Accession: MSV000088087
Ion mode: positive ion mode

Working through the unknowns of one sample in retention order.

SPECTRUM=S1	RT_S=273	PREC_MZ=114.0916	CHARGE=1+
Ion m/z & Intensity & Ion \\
55.0548 & 6 & C4H7+ (C2H5NO lost) \\
58.0656 & 7 & C3H8N+ (C3H4O lost) \\
69.0702 & 6 & C5H9+ (CH3NO lost) \\
70.0654 & 17 & C4H8N+ (C2H4O lost) \\
71.0294 & 66 &  \\
72.0282 & 12 &  \\
72.0811 & 53 & C4H10N+ (C2H2O lost) \\
72.9374 & 8 &  \\
79.0544 & 7 & C6H7+ (H2O + NH3 lost) \\
80.0346 & 13 &  \\
96.0808 & 19 & C6H10N+ (H2O lost) \\
97.0649 & 5 & C6H9O+ (NH3 lost) \\
98.0965 & 7 &  \\
114.0916 & 100 & C6H12NO+ (precursor) \\
Annotation: Likely formula C6H11NO ([M+H]+, ion C6H12NO+). Confidence 0.73.

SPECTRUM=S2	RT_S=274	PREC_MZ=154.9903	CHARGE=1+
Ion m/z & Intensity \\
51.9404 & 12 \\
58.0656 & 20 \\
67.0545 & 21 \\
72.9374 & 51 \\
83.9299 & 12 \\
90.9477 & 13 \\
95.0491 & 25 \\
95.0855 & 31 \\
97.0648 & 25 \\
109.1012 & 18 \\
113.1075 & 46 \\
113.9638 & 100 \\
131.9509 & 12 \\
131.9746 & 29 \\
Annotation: Likely iron adduct ion: FeC4H7N2O+. Confidence 0.94.

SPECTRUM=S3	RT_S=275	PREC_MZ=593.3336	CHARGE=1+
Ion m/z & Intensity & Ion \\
91.8884 & 2 &  \\
124.0759 & 8 & C7H10NO+ \\
126.0223 & 1 &  \\
151.0752 & 1 &  \\
166.0863 & 1 &  \\
180.1021 & 100 & C10H14NO2+ \\
181.1056 & 11 &  \\
232.8748 & 1 &  \\
303.1703 & 45 & C17H23N2O3+ \\
304.1738 & 8 &  \\
343.1658 & 3 &  \\
344.1714 & 3 &  \\
468.2498 & 2 &  \\
473.3630 & 1 &  \\
Annotation: [M+H]+ of C33H44N4O6; best candidate, uncertain: Urobilinogen, CCC1=C(C)C(Cc2[nH]c(Cc3[nH]c(CC4NC(=O)C(C)=C4CC)c(C)c3CCC(=O)O)c(CCC(=O)O)c2C)NC1=O. Class: Tetrapyrroles and derivatives. Confidence 0.64.
Possible structures for C33H44N4O6 [M+H]+ (probability): Urobilinogen, CCC1=C(C)C(Cc2[nH]c(Cc3[nH]c(CC4NC(=O)C(C)=C4CC)c(C)c3CCC(=O)O)c(CCC(=O)O)c2C)NC1=O 0.64; CCC1=C(C)C(Cc2[nH]c(Cc3[nH]c(CC4NC(=O)C(CC)=C4C)c(C)c3CCC(=O)O)c(CCC(=O)O)c2C)NC1=O 0.06; none of these 0.30

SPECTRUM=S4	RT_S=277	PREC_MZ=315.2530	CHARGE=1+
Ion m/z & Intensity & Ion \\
67.0545 & 44 & C5H7+ \\
69.0702 & 26 & C5H9+ \\
81.0700 & 100 & C6H9+ \\
83.0857 & 25 & C6H11+ \\
93.0699 & 23 & C7H9+ \\
95.0855 & 89 & C7H11+ \\
109.1013 & 76 & C8H13+ \\
121.1014 & 38 & C9H13+ \\
123.1170 & 34 & C9H15+ \\
135.1169 & 21 & C10H15+ \\
147.1171 & 19 & C11H15+ \\
161.1324 & 19 & C12H17+ \\
261.2212 & 25 & C18H29O+ (3 H2O lost) \\
279.2314 & 55 & C18H31O2+ (2 H2O lost) \\
Annotation: Tentatively the lipid FA 18:1;O2 (C18H34O4, [M+H]+). Confidence 0.53.

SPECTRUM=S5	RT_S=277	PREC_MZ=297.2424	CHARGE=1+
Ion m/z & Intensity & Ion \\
55.0548 & 16 & C4H7+ \\
67.0546 & 45 & C5H7+ \\
69.0702 & 30 & C5H9+ \\
81.0700 & 84 & C6H9+ \\
83.0856 & 28 & C6H11+ \\
93.0700 & 21 & C7H9+ \\
95.0856 & 100 & C7H11+ \\
97.1012 & 17 & C7H13+ \\
109.1014 & 43 & C8H13+ \\
121.1014 & 29 & C9H13+ \\
123.1171 & 23 & C9H15+ \\
133.0651 & 26 & C9H9O+ \\
279.2318 & 36 & C18H31O2+ (H2O lost) \\
280.2635 & 53 &  \\
Annotation: Tentatively the lipid FA 18:1;O2 (C18H34O4, [M+H-H2O]+). Confidence 0.54.

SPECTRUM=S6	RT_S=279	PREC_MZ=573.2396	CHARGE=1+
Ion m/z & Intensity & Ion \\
79.0544 & 11 & C6H7+ \\
91.0543 & 19 & C7H7+ \\
107.0493 & 10 & C7H7O+ \\
109.0449 & 39 & C7H6F+ \\
280.1491 & 14 & C19H19FN+ \\
292.0766 & 11 &  \\
294.1288 & 58 &  \\
295.1324 & 10 &  \\
306.1290 & 34 &  \\
308.1444 & 100 &  \\
309.1482 & 25 &  \\
436.1919 & 11 &  \\
438.2075 & 41 &  \\
439.2102 & 9 &  \\
Annotation: Likely formula C33H33FN2O6 ([M+H]+, ion C33H34FN2O6+). Confidence 0.76.

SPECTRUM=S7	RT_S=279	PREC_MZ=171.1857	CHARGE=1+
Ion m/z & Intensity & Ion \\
72.0447 & 17 &  \\
72.0810 & 11 & C4H10N+ (C6H13N lost) \\
88.9526 & 22 &  \\
89.0710 & 25 &  \\
100.1121 & 100 & C6H14N+ (C4H9N lost) \\
111.0806 & 11 &  \\
113.1075 & 19 & C6H13N2+ (C4H10 lost) \\
122.0195 & 15 &  \\
128.1437 & 10 & C8H18N+ (C2H5N lost) \\
130.9666 & 9 &  \\
142.1467 & 74 &  \\
148.9770 & 13 &  \\
150.0143 & 22 &  \\
171.1857 & 18 & C10H23N2+ (precursor) \\
Annotation: Likely formula C10H22N2 ([M+H]+, ion C10H23N2+). Confidence 0.84.

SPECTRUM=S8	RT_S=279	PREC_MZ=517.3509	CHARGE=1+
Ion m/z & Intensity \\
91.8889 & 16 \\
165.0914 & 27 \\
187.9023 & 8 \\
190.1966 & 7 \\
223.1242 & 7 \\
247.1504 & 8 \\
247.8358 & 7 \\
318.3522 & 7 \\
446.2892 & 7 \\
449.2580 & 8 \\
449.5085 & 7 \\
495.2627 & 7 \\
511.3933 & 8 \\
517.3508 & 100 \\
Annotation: Ion formula probably C29H50NaO6+. This ion alone may not settle the call.

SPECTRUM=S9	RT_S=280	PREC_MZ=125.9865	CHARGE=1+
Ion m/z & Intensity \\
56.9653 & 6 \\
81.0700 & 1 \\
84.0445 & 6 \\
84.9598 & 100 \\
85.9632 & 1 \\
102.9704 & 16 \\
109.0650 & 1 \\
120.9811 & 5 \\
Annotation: Likely calcium adduct ion: CaC3H4NO2+. Confidence 0.65.

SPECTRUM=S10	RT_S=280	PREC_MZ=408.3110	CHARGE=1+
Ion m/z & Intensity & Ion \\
81.0700 & 16 & C6H9+ \\
89.0597 & 14 &  \\
109.1014 & 15 & C8H13+ \\
145.1016 & 50 & C11H13+ \\
149.0962 & 15 & C10H13O+ \\
149.1326 & 22 & C11H17+ \\
215.1793 & 16 & C16H23+ \\
309.2576 & 100 & C23H33+ (CH9NO4 lost) \\
310.2614 & 34 &  \\
337.2530 & 24 & C24H33O+ (H9NO3 lost) \\
355.2633 & 69 & C24H35O2+ (2 H2O + NH3 lost) \\
356.2668 & 19 &  \\
373.2740 & 57 & C24H37O3+ (H2O + NH3 lost) \\
374.2771 & 24 &  \\
Annotation: [M+NH4]+ of C24H38O4; best candidate, uncertain: 12-Ketolithocholic acid, CC(CCC(=O)O)C1CCC2C3CCC4CC(O)CCC4(C)C3CC(=O)C12C. Class: Steroids and steroid derivatives. Confidence 0.55.
Possible structures for C24H38O4 [M+NH4]+ (probability): 12-Ketolithocholic acid, CC(CCC(=O)O)C1CCC2C3CCC4CC(O)CCC4(C)C3CC(=O)C12C 0.55; 7beta-Hydroxy-12-oxo-5beta-cholan-24-oic Acid, CC(CCC(=O)O)C1CCC2C3C(O)CC4CCCCC4(C)C3CC(=O)C12C 0.07; 3a,7k-chenodeoxy-cholic-acid, CC(CCC(=O)O)C1CCC2C3C(=O)CC4CC(O)CCC4(C)C3CCC12C 0.06; none of these 0.32

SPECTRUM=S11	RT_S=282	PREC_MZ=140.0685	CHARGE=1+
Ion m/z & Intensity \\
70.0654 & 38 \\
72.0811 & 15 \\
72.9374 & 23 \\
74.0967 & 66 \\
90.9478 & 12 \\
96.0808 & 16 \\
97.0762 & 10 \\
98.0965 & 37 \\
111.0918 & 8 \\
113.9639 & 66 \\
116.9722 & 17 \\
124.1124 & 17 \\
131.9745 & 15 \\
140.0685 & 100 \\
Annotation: Small ions: 72.0811 C4H10N+, 70.0654 C4H8N+. Often a marker: 70.0654 (proline immonium); isomers are possible. Formula: undetermined. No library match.

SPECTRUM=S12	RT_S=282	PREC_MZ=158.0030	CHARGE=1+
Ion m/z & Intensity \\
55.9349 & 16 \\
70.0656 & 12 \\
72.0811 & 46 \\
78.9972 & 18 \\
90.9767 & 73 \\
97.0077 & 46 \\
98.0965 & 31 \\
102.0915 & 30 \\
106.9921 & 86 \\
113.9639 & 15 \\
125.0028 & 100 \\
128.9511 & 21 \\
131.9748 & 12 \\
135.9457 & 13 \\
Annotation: Formula: undetermined. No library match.

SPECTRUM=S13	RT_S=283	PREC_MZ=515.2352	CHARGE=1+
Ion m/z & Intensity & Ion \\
55.0548 & 4 & C4H7+ \\
101.0598 & 6 & C5H9O2+ \\
108.0445 & 12 & C6H6NO+ \\
165.0912 & 5 & C10H13O2+ \\
238.1028 & 19 & C16H13FN+ \\
276.1184 & 4 &  \\
280.1495 & 4 &  \\
320.1445 & 27 &  \\
321.1480 & 6 &  \\
338.1552 & 53 &  \\
339.1586 & 13 &  \\
380.2021 & 100 &  \\
381.2055 & 27 &  \\
406.1815 & 14 &  \\
Annotation: Likely formula C31H31FN2O4 ([M+H]+, ion C31H32FN2O4+). Confidence 0.85.
Possible structures for C31H31FN2O4 [M+H]+ (probability): CC(C)c1c(C(=O)Nc2ccc(O)cc2)c(-c2ccccc2)c(-c2ccc(F)cc2)n1CCCCC(=O)O (in silico) 0.16; none of these 0.84

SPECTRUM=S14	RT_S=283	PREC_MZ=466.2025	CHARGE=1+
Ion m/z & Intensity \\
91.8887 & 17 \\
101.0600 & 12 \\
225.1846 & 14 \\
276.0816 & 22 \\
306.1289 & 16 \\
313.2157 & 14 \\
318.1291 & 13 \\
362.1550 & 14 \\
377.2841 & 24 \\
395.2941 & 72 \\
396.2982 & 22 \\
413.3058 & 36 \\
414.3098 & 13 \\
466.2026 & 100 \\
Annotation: Composition C27H29FNO5+; not identified further. This scan alone may not settle the call.

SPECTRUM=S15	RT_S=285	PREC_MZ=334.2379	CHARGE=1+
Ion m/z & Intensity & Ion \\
54.9329 & 4 &  \\
69.0702 & 5 & C5H9+ \\
81.0699 & 6 & C6H9+ \\
86.0965 & 58 & C5H12N+ \\
90.9767 & 8 &  \\
91.8884 & 10 &  \\
123.0443 & 8 & C7H7O2+ \\
123.0809 & 4 & C8H11O+ \\
145.1807 & 4 &  \\
165.0911 & 15 & C10H13O2+ \\
235.8919 & 4 &  \\
243.1380 & 7 &  \\
261.1487 & 9 & C16H21O3+ (C4H11N lost) \\
334.2378 & 100 & C20H32NO3+ (precursor) \\
Annotation: Ion formula probably C20H32NO3+. Confidence 0.90.

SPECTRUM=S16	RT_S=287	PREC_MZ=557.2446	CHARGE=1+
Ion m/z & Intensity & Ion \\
89.0598 & 17 &  \\
91.0542 & 14 & C7H7+ \\
109.0450 & 29 & C7H6F+ \\
250.1020 & 22 & C17H13FN+ \\
266.0979 & 11 & C17H13FNO+ \\
292.1495 & 20 & C20H19FN+ \\
294.1293 & 36 & C19H17FNO+ \\
306.1284 & 17 &  \\
308.1444 & 100 &  \\
309.1475 & 20 &  \\
436.1917 & 11 &  \\
438.2072 & 43 &  \\
439.2105 & 12 &  \\
557.2440 & 11 & C33H34FN2O5+ (precursor) \\
Annotation: Likely formula C33H33FN2O5 ([M+H]+, ion C33H34FN2O5+). Confidence 0.84.
Possible structures for C33H33FN2O5 [M+H]+ (probability): CC(C)C1(C(=O)Nc2ccccc2)C(=O)N(CCC2CC(O)CC(=O)O2)C(c2ccc(F)cc2)=C1c1ccccc1 0.16; CC(C)c1c(OC(=O)Nc2ccccc2)c(-c2ccccc2)c(-c2ccc(F)cc2)n1CCC1CC(O)CC(=O)O1 0.05; CC(C)c1c(C(=O)Nc2ccccc2)c(-c2ccccc2O)c(-c2ccc(F)cc2)n1CCC1CC(O)CC(=O)O1 (in silico) 0.03; none of these 0.76

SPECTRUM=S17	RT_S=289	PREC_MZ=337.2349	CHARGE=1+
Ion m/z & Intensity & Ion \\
62.0604 & 4 &  \\
64.0576 & 3 &  \\
64.0609 & 2 &  \\
81.0699 & 3 & C6H9+ \\
81.9829 & 3 &  \\
91.8872 & 3 &  \\
95.0856 & 5 & C7H11+ \\
107.9464 & 3 &  \\
109.1010 & 3 & C8H13+ \\
113.8426 & 3 &  \\
165.0913 & 14 & C10H13O2+ \\
231.2868 & 3 &  \\
320.2588 & 4 &  \\
337.2349 & 100 & C18H34NaO4+ (precursor) \\
Annotation: Likely formula C18H34O4 ([M+Na]+, ion C18H34NaO4+). This scan alone may not settle the call. Confidence 0.90.

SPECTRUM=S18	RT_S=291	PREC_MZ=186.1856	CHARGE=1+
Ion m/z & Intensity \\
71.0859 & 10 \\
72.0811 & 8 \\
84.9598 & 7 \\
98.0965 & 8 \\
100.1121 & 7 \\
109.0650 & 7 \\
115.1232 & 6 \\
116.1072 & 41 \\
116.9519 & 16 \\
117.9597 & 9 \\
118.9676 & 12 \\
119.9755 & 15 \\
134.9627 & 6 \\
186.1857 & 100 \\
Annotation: Likely formula C11H23NO ([M+H]+, ion C11H24NO+).

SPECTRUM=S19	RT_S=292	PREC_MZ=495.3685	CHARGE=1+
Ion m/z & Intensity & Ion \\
69.0703 & 11 & C5H9+ \\
81.0700 & 20 & C6H9+ \\
85.0650 & 11 & C5H9O+ \\
91.8872 & 11 &  \\
91.8901 & 11 &  \\
95.0856 & 20 & C7H11+ \\
109.1015 & 12 & C8H13+ \\
123.1171 & 8 & C9H15+ \\
149.1327 & 9 & C11H17+ \\
165.0912 & 100 & C10H13O2+ \\
166.0947 & 15 &  \\
184.0735 & 14 & C9H12O4+• \\
191.1073 & 12 & C12H15O2+ \\
205.1230 & 12 & C13H17O2+ \\
Annotation: Likely formula C29H50O6 ([M+H]+, ion C29H51O6+). Class: Prenol lipids. Confidence 0.87.

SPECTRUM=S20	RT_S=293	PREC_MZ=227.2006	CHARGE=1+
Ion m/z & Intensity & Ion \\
69.0702 & 16 & C5H9+ \\
81.0701 & 13 & C6H9+ \\
83.0857 & 18 & C6H11+ \\
90.9767 & 100 &  \\
95.0856 & 42 & C7H11+ \\
97.1013 & 10 & C7H13+ \\
109.1014 & 32 & C8H13+ \\
121.1014 & 12 & C9H13+ \\
123.1170 & 11 & C9H15+ \\
135.1171 & 13 &  \\
149.1327 & 13 & C11H17+ (C3H10O2 lost) \\
151.1483 & 16 & C11H19+ (C3H8O2 lost) \\
175.1485 & 19 & C13H19+ (CH8O2 lost) \\
191.1800 & 15 & C14H23+ (2 H2O lost) \\
Annotation: Likely formula C14H26O2 ([M+H]+, ion C14H27O2+). Confidence 0.97.

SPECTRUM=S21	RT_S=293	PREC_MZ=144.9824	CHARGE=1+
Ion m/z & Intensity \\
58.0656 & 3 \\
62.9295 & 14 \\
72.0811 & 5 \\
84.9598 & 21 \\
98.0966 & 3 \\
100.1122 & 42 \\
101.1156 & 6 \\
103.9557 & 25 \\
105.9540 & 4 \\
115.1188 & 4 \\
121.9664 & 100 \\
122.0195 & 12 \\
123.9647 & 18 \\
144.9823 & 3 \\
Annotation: Likely inorganic or metal-containing ion. Confidence 0.80.

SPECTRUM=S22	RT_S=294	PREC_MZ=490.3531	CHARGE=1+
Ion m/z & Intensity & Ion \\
60.0812 & 16 & C3H10N+ \\
67.0546 & 17 & C5H7+ \\
79.0544 & 10 & C6H7+ \\
81.0701 & 12 & C6H9+ \\
85.0285 & 100 & C4H5O2+ \\
93.0700 & 19 & C7H9+ \\
95.0856 & 12 & C7H11+ \\
105.0336 & 9 & C7H5O+ \\
107.0855 & 11 & C8H11+ \\
119.0856 & 10 & C9H11+ \\
121.1014 & 16 & C9H13+ \\
149.0964 & 89 & C10H13O+ \\
165.0912 & 28 & C10H13O2+ \\
490.3530 & 53 & C29H48NO5+ (precursor) \\
Annotation: Tentatively the lipid CAR 22:5;O (C29H47NO5, [M+H]+). Confidence 0.82.

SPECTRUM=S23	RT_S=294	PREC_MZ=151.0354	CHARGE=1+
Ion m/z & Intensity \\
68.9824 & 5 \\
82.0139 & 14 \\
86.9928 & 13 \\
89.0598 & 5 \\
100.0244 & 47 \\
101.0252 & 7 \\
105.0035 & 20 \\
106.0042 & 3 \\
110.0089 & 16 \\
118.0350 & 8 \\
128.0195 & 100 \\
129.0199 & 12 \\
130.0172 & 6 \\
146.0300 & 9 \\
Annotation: Likely magnesium adduct ion: MgC5H7N2O2+. Confidence 0.79.

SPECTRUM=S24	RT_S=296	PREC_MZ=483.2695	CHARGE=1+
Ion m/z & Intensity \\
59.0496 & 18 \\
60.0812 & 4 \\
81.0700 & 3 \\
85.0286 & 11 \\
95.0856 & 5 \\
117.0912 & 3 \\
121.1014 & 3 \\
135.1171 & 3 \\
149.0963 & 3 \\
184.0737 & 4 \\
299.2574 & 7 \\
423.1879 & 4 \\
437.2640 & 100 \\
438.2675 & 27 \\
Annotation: Mass differences fit CH2O2 to 437.2640. Small ions: 85.0286 C4H5O2+, 59.0496 C3H7O+. Formula: undetermined. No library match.

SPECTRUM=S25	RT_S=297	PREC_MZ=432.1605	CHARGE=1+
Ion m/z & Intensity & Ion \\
105.0336 & 15 & C7H5O+ \\
119.0858 & 100 & C9H11+ \\
123.0243 & 21 & C7H4FO+ \\
131.0860 & 22 &  \\
135.0807 & 35 & C9H11O+ \\
165.0911 & 33 & C10H13O2+ \\
245.0809 & 90 & C14H13O4+ \\
253.0661 & 22 &  \\
255.1179 & 20 &  \\
263.0714 & 30 &  \\
277.1030 & 12 & C19H14FO+ \\
279.1179 & 14 &  \\
341.1185 & 59 &  \\
342.1214 & 16 &  \\
Annotation: Ion formula probably C26H23FNO4+. This scan alone may not settle the call. Confidence 0.76.

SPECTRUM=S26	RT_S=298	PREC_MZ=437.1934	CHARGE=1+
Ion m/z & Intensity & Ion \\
81.0699 & 7 & C6H9+ \\
91.8887 & 6 &  \\
95.0855 & 7 & C7H11+ \\
109.1013 & 6 & C8H13+ \\
123.0807 & 4 & C8H11O+ \\
145.1015 & 5 & C11H13+ \\
151.0756 & 21 & C9H11O2+ \\
161.1328 & 4 & C12H17+ \\
191.1071 & 29 & C12H15O2+ \\
205.1225 & 11 & C13H17O2+ \\
210.1856 & 7 &  \\
303.1201 & 9 & C15H20NaO5+ \\
367.2995 & 6 &  \\
437.1935 & 100 & C24H30NaO6+ (precursor) \\
Annotation: [M+Na]+ of C24H30O6; best candidate, uncertain: Eplerenone, COC(=O)C1CC2=CC(=O)CCC2(C)C23OC2CC2(C)C(CCC24CCC(=O)O4)C13. Confidence 0.56.
Possible structures for C24H30O6 [M+Na]+ (probability): Eplerenone, COC(=O)C1CC2=CC(=O)CCC2(C)C23OC2CC2(C)C(CCC24CCC(=O)O4)C13 0.56; none of these 0.44

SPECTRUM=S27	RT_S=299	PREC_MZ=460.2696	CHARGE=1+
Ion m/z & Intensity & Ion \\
69.0339 & 3 &  \\
89.0599 & 5 &  \\
107.0856 & 5 & C8H11+ \\
119.0858 & 100 & C9H11+ \\
120.0891 & 10 &  \\
120.9664 & 3 &  \\
135.0807 & 23 & C9H11O+ \\
136.0841 & 2 &  \\
149.0962 & 7 & C10H13O+ \\
165.0912 & 15 & C10H13O2+ \\
205.1225 & 3 &  \\
299.2580 & 7 &  \\
401.2070 & 4 &  \\
419.2168 & 18 &  \\
Annotation: Ion formula probably C26H38NO6+. This scan alone may not settle the call. Confidence 0.85.

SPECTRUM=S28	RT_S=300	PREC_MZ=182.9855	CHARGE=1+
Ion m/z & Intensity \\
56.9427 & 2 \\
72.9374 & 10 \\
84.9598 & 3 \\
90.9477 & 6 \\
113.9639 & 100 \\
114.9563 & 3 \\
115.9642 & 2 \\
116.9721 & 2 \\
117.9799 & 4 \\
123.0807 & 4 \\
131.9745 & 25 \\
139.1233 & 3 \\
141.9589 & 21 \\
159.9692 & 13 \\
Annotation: Likely inorganic or metal-containing ion. Confidence 0.80.

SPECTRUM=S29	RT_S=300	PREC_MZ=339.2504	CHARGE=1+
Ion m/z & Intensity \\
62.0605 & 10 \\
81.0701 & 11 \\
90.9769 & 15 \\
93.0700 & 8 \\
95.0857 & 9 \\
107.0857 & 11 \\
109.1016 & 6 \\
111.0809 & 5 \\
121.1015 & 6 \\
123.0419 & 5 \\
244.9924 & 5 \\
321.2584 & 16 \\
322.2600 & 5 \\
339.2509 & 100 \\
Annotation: Ion formula probably C18H36NaO4+. This scan alone may not settle the call.
